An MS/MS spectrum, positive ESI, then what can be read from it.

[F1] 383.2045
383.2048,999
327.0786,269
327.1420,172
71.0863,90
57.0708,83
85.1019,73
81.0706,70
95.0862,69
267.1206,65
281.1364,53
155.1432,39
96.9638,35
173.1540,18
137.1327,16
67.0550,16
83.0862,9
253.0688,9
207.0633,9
Ion formula C18H32NaO7+; adduct and structure open. Observed at 10.8 min. CE 27.5.
Assigned peaks: m/z 383.2048 C18H32NaO7+ (precursor) | m/z 327.1420 C14H24NaO7+ | m/z 281.1364 C13H22NaO5+ | m/z 267.1206 C12H20NaO5+ | m/z 173.1540 C10H21O2+ | m/z 155.1432 C10H19O+ | m/z 137.1327 C10H17+ | m/z 95.0862 C7H11+ | m/z 85.1019 C6H13+ | m/z 81.0706 C6H9+ | m/z 71.0863 C5H11+ | m/z 67.0550 C5H7+ | m/z 57.0708 C4H9+

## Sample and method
Organism or sample type: Homo sapiens
Mass spectrometer: Thermo Q Exactive Orbitrap
Study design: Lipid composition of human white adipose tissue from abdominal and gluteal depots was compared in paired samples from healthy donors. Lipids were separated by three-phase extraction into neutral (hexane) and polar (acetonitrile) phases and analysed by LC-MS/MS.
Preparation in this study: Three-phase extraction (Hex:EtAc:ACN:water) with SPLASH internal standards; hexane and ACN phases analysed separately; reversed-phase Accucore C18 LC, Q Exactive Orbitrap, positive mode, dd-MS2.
Material: adipose tissue
Extract: acetonitrile phase (polar lipids)
Clinical group: healthy
This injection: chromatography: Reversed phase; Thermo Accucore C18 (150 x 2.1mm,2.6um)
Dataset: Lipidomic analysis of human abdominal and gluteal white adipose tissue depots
